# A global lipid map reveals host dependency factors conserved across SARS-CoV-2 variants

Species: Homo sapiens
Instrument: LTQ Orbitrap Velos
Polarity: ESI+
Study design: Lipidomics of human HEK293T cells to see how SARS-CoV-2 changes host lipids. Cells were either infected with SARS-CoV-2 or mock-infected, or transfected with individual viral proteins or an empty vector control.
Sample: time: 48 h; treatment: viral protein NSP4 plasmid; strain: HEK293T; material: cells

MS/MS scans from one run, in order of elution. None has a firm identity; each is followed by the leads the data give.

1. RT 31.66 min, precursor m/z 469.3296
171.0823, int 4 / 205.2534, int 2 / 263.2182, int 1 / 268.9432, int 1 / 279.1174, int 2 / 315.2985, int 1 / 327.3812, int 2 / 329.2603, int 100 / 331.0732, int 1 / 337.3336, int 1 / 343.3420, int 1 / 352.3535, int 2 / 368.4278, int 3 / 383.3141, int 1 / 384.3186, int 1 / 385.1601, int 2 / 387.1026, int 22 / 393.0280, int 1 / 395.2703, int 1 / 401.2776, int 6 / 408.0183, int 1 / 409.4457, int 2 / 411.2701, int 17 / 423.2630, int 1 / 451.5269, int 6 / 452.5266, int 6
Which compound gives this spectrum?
Ion formula probably C28H46NaO4+. This scan alone may not settle the call. Much of the strong signal is not assigned to this ion.

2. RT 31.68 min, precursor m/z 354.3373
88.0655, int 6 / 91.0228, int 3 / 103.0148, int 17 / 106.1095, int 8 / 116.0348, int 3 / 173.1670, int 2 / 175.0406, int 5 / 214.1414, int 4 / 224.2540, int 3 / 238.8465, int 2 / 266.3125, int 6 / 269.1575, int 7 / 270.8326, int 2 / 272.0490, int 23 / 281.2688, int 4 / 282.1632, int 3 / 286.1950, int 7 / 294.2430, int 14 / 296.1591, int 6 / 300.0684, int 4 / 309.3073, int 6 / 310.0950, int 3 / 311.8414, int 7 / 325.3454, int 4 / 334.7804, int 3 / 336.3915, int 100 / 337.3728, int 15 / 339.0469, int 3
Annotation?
Ion formula probably C22H44NO2+. This scan alone may not settle the call. Much of the strong signal is not assigned to this ion.

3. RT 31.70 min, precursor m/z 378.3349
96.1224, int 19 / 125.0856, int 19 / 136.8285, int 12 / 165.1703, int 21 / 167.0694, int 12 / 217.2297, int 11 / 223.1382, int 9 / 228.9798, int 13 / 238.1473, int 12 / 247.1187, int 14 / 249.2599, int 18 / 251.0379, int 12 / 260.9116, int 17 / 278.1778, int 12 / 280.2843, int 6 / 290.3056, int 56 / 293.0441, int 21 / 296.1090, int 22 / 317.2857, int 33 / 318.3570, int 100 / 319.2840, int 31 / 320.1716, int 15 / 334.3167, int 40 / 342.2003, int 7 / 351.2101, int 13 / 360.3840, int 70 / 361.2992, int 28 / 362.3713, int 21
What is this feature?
Composition C22H45NNaO2+; not identified further. This ion alone may not settle the call. Much of the strong signal is not assigned to this ion.

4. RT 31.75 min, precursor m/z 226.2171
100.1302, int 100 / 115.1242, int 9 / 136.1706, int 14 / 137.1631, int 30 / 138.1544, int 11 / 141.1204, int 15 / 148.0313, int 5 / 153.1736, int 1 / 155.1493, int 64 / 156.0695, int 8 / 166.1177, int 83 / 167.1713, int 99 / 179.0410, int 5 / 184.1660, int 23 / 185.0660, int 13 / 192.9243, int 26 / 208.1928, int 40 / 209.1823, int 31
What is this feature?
Ion formula probably C14H28NO+. This scan alone may not settle the call. Much of the strong signal is not assigned to this ion.

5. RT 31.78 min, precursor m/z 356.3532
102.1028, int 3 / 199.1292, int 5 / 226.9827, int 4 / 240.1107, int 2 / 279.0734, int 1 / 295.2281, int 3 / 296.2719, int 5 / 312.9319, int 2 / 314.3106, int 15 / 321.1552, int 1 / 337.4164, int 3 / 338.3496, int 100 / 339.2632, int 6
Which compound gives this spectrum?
Ion formula probably C22H46NO2+. Much of the strong signal is not assigned to this ion.

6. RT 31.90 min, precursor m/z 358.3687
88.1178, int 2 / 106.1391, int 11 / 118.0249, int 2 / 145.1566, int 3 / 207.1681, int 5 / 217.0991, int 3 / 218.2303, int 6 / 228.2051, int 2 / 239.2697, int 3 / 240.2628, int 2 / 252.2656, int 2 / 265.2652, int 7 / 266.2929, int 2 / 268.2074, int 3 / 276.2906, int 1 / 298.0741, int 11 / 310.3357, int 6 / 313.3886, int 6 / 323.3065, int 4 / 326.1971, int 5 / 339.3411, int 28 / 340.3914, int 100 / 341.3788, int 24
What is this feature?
Ion formula probably C22H48NO2+. Much of the strong signal is not assigned to this ion.

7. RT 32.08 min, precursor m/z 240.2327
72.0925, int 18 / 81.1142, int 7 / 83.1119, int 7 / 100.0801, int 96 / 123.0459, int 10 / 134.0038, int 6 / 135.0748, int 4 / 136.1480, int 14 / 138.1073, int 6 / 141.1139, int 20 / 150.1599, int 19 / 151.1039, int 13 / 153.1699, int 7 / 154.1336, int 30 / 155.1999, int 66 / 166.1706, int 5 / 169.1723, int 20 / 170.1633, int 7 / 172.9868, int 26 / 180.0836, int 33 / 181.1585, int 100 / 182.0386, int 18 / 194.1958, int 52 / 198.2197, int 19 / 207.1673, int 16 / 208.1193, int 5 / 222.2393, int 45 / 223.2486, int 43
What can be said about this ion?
Ion formula probably C15H30NO+. Much of the strong signal is not assigned to this ion.

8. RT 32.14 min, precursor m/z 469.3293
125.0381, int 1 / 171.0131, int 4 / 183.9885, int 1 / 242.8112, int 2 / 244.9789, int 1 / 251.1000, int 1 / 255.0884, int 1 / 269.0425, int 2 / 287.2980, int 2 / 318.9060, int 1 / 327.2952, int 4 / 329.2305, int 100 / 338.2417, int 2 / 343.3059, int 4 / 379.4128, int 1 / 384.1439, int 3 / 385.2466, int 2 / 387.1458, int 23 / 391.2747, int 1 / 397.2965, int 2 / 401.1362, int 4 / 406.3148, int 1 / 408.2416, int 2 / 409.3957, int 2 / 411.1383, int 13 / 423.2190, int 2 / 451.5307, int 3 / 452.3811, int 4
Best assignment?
Ion formula probably C28H46NaO4+. This scan alone may not settle the call. Much of the strong signal is not assigned to this ion.
